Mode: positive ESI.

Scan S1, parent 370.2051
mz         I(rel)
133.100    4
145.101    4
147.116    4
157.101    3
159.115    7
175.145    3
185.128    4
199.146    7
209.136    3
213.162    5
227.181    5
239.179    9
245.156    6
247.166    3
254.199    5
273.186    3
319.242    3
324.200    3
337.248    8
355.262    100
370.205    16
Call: Ion formula probably C19H32NO4S+. This scan alone may not settle the call. Much of the strong signal is not assigned to this ion. RT = 4.8 min

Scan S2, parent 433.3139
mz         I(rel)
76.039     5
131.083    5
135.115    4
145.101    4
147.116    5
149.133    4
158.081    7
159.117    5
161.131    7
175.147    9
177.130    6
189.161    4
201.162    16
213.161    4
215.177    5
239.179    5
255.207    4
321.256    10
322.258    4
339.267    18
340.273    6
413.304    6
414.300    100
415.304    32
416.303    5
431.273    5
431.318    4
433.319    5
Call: Fragments with one fitting formula: 159.117 C12H15+, 76.039 C2H6NO2+. RT = 4.8 min

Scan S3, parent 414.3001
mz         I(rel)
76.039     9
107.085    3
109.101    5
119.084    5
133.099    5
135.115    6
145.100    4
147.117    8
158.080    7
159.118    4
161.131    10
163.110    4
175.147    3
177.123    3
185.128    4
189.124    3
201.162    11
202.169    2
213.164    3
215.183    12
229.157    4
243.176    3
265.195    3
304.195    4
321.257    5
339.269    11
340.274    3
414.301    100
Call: Ion formula probably C26H40NO3+. Class: Steroids and steroid derivatives. Possibly formed in the source. Estimated probability 0.86. RT = 4.8 min.
Peak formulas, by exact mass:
76.039 C2H6NO2+
107.085 C8H11+
109.101 C8H13+
119.084 C9H11+
133.099 C10H13+
135.115 C10H15+
145.100 C11H13+
147.117 C11H15+
158.080 C7H12NO3+
161.131 C12H17+
163.110 C11H15O+
175.147 C13H19+
201.162 C15H21+
213.164 C16H21+
229.157 C16H21O+
265.195 C20H25+
321.257 C24H33+ (loss of C2H7NO3)
339.269 C24H35O+ (loss of C2H5NO2)
414.301 C26H40NO3+ (precursor)

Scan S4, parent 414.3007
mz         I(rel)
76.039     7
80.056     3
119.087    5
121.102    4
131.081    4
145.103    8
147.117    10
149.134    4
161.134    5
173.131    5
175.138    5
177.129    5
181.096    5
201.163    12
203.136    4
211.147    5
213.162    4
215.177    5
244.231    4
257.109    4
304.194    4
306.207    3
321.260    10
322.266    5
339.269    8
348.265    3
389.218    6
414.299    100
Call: The ion is C26H40NO3+. Possibly formed in the source. RT = 4.9 min

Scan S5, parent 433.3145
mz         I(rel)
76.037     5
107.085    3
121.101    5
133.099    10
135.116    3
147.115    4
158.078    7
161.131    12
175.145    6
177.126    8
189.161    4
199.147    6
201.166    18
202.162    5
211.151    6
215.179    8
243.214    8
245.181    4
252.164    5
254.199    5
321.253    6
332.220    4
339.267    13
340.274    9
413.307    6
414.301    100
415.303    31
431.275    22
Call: The ion is C23H45O7+. Possibly formed in the source. RT = 4.9 min

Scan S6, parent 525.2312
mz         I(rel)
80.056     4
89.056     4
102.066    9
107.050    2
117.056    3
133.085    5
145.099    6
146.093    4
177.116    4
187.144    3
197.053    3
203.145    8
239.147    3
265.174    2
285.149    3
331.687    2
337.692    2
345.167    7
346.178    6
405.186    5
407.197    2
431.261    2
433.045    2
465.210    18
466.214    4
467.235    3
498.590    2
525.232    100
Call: Ion formula probably C24H38NaO11+. This scan alone may not settle the call. Estimated probability 0.78. RT = 4.9 min.
Peak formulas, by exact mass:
133.085 C6H13O3+
239.147 C10H23O6+
265.174 C14H26NaO3+
285.149 C18H21O3+
345.167 C18H26NaO5+
525.232 C24H38NaO11+ (precursor)

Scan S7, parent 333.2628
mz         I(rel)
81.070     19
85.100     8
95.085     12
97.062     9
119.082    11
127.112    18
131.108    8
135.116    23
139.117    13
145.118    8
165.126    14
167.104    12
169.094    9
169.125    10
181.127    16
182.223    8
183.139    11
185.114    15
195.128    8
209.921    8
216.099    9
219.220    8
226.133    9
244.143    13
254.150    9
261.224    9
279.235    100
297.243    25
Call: Ion formula probably C18H37O5+. This scan alone may not settle the call. RT = 4.9 min

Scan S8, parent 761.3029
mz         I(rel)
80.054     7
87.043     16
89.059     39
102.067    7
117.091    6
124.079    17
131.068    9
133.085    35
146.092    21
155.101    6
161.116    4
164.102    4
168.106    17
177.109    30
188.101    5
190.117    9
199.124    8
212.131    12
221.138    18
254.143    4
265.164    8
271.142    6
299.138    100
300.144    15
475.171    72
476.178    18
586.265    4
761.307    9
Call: Ion formula probably C39H45N4O12+. This scan alone may not settle the call. Estimated probability 0.67. RT = 4.9 min.
Peak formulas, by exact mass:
87.043 C4H7O2+
89.059 C4H9O2+
117.091 C6H13O2+
133.085 C6H13O3+
146.092 C5H12N3O2+
188.101 C7H14N3O3+
190.117 C7H16N3O3+
271.142 C16H19N2O2+
299.138 C17H19N2O3+
476.178 C26H26N3O6+
Possible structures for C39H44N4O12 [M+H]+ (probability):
Bilirubin glucuronide, C=CC1=C(C)C(=Cc2[nH]c(Cc3[nH]c(C=C4NC(=O)C(C)=C4C=C)c(C)c3CCC(=O)O)c(CCC(=O)OC3OC(C(=O)O)C(O)C(O)C3O)c2C)NC1=O (0.13)
mono(glucosyluronic acid)bilirubin, C=CC1=C(C)C(=Cc2[nH]c(Cc3[nH]c(C=C4NC(=O)C(C)=C4C=C)c(C)c3CCC(=O)OC3OC(C(=O)O)C(O)C(O)C3O)c(CCC(=O)O)c2C)NC1=O (0.09)
C=CC1=C(C)C(=Cc2[nH]c(Cc3[nH]c(C=C4NC(=O)C(C)=C4C=C)c(C)c3CCC(=O)O)c(CCC(=O)OC3C(O)OC(C(=O)O)C(O)C3O)c2C)NC1=O (0.03)
not listed (0.75)

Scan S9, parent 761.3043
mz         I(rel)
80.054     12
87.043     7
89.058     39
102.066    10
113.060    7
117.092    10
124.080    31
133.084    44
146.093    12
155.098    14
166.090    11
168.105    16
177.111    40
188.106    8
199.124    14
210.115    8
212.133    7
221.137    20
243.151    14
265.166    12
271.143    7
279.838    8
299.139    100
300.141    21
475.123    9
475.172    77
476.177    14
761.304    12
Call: Ion formula probably C39H45N4O12+. This scan alone may not settle the call. Estimated probability 0.71. RT = 4.9 min.
Peak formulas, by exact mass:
87.043 C4H7O2+
102.066 C3H8N3O+
113.060 C6H9O2+
133.084 C6H13O3+
188.106 C12H14NO+
271.143 C16H19N2O2+
761.304 C39H45N4O12+ (precursor)
Possible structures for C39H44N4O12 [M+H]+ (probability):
Bilirubin glucuronide, C=CC1=C(C)C(=Cc2[nH]c(Cc3[nH]c(C=C4NC(=O)C(C)=C4C=C)c(C)c3CCC(=O)O)c(CCC(=O)OC3OC(C(=O)O)C(O)C(O)C3O)c2C)NC1=O (0.13)
mono(glucosyluronic acid)bilirubin, C=CC1=C(C)C(=Cc2[nH]c(Cc3[nH]c(C=C4NC(=O)C(C)=C4C=C)c(C)c3CCC(=O)OC3OC(C(=O)O)C(O)C(O)C3O)c(CCC(=O)O)c2C)NC1=O (0.09)
C=CC1=C(C)C(=Cc2[nH]c(Cc3[nH]c(C=C4NC(=O)C(C)=C4C=C)c(C)c3CCC(=O)O)c(CCC(=O)OC3C(O)OC(C(=O)O)C(O)C3O)c2C)NC1=O (0.03)
not listed (0.75)

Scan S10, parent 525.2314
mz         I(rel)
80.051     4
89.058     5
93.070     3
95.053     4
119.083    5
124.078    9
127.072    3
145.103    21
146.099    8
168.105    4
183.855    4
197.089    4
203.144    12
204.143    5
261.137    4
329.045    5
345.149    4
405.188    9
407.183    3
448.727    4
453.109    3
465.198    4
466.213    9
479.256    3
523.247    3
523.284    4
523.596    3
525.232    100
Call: Ion formula probably C24H38NaO11+. This scan alone may not settle the call. RT = 4.9 min

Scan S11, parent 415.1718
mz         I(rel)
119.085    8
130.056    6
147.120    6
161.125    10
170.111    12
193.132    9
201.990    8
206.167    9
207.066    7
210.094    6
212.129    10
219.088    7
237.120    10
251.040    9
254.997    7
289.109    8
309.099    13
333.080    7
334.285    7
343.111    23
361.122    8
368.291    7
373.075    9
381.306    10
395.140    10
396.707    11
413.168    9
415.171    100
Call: Ion formula probably C21H28NaO7+. Another ion of the same compound would help confirm this. RT = 4.9 min

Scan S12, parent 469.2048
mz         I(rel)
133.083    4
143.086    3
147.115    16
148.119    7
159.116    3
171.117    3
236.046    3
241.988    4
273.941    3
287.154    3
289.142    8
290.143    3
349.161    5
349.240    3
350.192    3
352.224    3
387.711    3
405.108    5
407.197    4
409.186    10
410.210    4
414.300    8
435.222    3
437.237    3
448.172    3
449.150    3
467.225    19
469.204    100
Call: Ion formula probably C21H34NaO10+. This scan alone may not settle the call. RT = 4.9 min

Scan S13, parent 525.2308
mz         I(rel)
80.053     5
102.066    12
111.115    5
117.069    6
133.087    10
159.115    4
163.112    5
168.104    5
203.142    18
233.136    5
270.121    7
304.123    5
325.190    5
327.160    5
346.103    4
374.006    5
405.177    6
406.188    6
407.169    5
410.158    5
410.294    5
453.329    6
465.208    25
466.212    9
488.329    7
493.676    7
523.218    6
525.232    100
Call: Ion formula probably C24H38NaO11+. This scan alone may not settle the call. Estimated probability 0.82. RT = 4.9 min.
Peak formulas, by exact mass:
111.115 C8H15+
117.069 C9H9+
203.142 C14H19O+
233.136 C11H21O5+
327.160 C13H27O9+
407.169 C21H27O8+
525.232 C24H38NaO11+ (precursor)

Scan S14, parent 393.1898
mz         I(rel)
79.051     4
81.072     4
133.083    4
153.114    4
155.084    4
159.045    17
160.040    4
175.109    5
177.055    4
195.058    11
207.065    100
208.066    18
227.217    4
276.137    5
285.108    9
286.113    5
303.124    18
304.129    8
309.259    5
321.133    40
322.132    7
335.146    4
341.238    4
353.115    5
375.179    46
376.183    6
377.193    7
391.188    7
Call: Ion formula probably C21H29O7+. Estimated probability 0.57. RT = 4.9 min.
Peak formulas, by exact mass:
155.084 C12H11+
207.065 C11H11O4+
321.133 C17H21O6+ (loss of C4H8O)
335.146 C18H23O6+ (loss of C3H6O)
375.179 C21H27O6+ (loss of H2O)
Possible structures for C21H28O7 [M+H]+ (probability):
CCOC(=O)C(C)(C)C(O)C(C)=CCc1c(O)c2c(c(C)c1OC)COC2=O (0.21)
not listed (0.79)

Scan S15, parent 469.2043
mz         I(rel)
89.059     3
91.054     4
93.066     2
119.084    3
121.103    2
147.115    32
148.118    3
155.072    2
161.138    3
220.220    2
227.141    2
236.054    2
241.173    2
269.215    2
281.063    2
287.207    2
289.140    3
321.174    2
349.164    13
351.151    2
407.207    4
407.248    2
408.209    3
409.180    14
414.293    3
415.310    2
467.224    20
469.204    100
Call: Ion formula probably C21H34NaO10+. This scan alone may not settle the call. Estimated probability 0.81. RT = 4.9 min.
Peak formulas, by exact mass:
89.059 C4H9O2+
91.054 C7H7+
119.084 C9H11+
147.115 C11H15+
227.141 C16H19O+
281.063 C11H14NaO7+
289.140 C15H22NaO4+
349.164 C19H25O6+
409.180 C19H30NaO8+ (loss of C2H4O2)
469.204 C21H34NaO10+ (precursor)

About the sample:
Source: Homo sapiens
MS platform: maXis impact HD
Run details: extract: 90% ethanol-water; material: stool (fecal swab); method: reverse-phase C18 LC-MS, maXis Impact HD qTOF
Study: American Gut Phase 1 - Metabolomics
Repository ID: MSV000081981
